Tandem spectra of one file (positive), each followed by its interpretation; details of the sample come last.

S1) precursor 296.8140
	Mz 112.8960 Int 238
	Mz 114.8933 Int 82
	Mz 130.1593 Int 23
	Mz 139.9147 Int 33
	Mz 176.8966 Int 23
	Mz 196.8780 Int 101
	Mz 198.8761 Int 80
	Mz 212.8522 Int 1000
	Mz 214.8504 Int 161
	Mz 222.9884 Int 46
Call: Likely inorganic or metal-containing ion. (p = 0.80). Eluted at 20 s.

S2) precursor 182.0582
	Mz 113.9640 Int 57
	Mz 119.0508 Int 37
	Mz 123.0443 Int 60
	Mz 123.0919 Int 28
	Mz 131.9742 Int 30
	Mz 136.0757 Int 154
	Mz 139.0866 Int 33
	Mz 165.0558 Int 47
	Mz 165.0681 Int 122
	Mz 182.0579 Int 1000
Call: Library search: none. Formula: undetermined. Eluted at 20 s.

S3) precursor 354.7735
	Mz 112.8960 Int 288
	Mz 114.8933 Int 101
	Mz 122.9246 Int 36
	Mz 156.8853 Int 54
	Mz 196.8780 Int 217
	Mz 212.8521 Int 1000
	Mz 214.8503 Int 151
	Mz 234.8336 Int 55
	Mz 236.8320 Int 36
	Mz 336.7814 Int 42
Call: Likely inorganic or metal-containing ion. (p = 0.80). Eluted at 21 s.

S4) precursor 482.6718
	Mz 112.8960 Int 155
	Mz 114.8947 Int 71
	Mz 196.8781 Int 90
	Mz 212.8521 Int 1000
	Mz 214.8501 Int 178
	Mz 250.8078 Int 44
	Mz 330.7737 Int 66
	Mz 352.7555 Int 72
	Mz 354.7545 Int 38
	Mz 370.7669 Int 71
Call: Likely inorganic or metal-containing ion. (p = 0.80). Eluted at 21 s.

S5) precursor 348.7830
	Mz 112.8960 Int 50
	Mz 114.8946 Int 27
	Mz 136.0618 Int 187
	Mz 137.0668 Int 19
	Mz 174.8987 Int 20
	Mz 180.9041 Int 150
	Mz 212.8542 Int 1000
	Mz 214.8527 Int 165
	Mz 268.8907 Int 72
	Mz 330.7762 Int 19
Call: Likely inorganic or metal-containing ion. (p = 0.80). Eluted at 23 s.

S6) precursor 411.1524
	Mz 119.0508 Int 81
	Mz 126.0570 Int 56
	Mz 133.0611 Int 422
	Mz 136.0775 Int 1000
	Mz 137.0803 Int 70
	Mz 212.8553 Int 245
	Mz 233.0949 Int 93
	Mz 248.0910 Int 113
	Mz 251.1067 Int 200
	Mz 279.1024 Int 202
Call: [M+H]+ of C17H22N4O8; a weak lead is Tyr-Asp-Asn, NC(=O)CC(NC(=O)C(CC(=O)O)NC(=O)C(N)Cc1ccc(O)cc1)C(=O)O or something close to it. Likely class: Polypeptides. A better scan would help confirm this. (p = 0.58). Eluted at 28 s.
Ranked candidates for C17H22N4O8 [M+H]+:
- Tyr-Asp-Asn, NC(=O)CC(NC(=O)C(CC(=O)O)NC(=O)C(N)Cc1ccc(O)cc1)C(=O)O (58%)
- something else (42%)
Peak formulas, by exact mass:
- m/z 119.0508 C8H7O+
- m/z 133.0611 C4H9N2O3+
- m/z 136.0775 C8H10NO+

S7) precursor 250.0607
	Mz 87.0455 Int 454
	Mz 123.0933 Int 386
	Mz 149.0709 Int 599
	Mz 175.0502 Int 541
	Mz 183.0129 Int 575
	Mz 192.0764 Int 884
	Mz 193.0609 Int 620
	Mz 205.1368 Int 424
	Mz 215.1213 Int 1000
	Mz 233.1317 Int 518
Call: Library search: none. Formula: undetermined. By mass alone: 87.0455 C4H7O2+. Eluted at 43 s.

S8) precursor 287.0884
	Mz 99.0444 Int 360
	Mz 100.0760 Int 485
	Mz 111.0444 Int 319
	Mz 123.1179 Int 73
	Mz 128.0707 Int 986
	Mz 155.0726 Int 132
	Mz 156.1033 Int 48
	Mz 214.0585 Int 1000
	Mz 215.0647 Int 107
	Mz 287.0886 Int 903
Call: Tentative composition C11H20KO6+. Another ion of the same compound would help confirm this. Eluted at 157 s.

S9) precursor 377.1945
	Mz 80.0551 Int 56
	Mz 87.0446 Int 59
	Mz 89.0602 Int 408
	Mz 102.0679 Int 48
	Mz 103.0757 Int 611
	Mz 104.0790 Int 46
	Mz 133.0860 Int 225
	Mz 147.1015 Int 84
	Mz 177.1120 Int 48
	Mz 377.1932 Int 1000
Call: Ion C16H34KO7+, likely [M+K]+ of C16H34O7; structure open. Likely class: Organooxygen compounds. Another ion of the same compound would help confirm this. (p = 0.82). Eluted at 201 s.
Peak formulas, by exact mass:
- m/z 87.0446 C4H7O2+
- m/z 89.0602 C4H9O2+
- m/z 103.0757 C5H11O2+
- m/z 147.1015 C7H15O3+
- m/z 177.1120 C8H17O4+
- m/z 377.1932 precursor

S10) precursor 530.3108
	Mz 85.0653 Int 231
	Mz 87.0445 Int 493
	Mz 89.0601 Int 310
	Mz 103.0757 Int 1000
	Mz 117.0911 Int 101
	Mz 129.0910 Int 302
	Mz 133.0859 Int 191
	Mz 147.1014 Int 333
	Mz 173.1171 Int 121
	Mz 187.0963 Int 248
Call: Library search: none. Ranked ion formulas (unconfirmed): C30H44NO7+ (86% of fragment height). By mass alone: 89.0601 C4H9O2+, 87.0445 C4H7O2+. Eluted at 207 s.

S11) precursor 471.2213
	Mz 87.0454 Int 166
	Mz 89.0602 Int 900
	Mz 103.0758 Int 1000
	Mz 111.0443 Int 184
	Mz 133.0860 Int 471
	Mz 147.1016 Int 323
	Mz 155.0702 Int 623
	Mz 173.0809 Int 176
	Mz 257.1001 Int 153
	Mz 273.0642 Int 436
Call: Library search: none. Formula: undetermined. By mass alone: 89.0602 C4H9O2+, 87.0454 C4H7O2+. Eluted at 266 s.

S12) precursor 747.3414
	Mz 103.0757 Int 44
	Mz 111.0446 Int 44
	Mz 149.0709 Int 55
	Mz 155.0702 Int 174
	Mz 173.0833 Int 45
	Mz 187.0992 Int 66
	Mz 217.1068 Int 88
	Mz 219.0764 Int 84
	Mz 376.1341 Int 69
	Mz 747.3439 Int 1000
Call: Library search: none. Formula: undetermined. Eluted at 287 s.

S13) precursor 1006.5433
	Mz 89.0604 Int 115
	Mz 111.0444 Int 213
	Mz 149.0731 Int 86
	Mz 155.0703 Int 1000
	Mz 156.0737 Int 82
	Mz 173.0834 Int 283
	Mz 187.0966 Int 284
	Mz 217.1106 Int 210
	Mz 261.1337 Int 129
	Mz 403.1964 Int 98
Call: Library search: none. Formula: undetermined. By mass alone: 89.0604 C4H9O2+. Eluted at 292 s.

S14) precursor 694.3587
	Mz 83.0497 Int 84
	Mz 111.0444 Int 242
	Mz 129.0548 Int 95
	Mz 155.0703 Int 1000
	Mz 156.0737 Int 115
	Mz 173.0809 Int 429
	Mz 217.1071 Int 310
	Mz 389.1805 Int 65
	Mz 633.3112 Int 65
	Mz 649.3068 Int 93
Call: Tentative composition C32H56NO15+. (p = 0.53). Eluted at 318 s.
Peak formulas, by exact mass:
- m/z 83.0497 C5H7O+
- m/z 111.0444 C6H7O2+
- m/z 129.0548 C6H9O3+
- m/z 217.1071 C10H17O5+
- m/z 389.1805 C18H29O9+
- m/z 633.3112 C30H49O14+ (loss of C2H7NO)
- m/z 649.3068 C30H49O15+ (loss of C2H7N)

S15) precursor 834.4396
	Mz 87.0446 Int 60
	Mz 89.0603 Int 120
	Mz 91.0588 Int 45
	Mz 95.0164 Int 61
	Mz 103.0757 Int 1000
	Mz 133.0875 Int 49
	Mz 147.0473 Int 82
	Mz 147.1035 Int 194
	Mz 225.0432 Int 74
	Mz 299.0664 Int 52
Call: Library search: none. Formula: undetermined. By mass alone: 89.0603 C4H9O2+, 87.0446 C4H7O2+. Eluted at 642 s.

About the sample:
Organism or sample type: Homo sapiens
Acquired on: Q Exactive
Study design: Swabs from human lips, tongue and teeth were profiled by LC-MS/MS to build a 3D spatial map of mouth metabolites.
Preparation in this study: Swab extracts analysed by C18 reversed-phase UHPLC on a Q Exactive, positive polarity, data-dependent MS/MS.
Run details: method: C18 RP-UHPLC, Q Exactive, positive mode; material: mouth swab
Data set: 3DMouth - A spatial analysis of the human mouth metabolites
Keywords: Human, Swab, Mouth, Teeth
Repository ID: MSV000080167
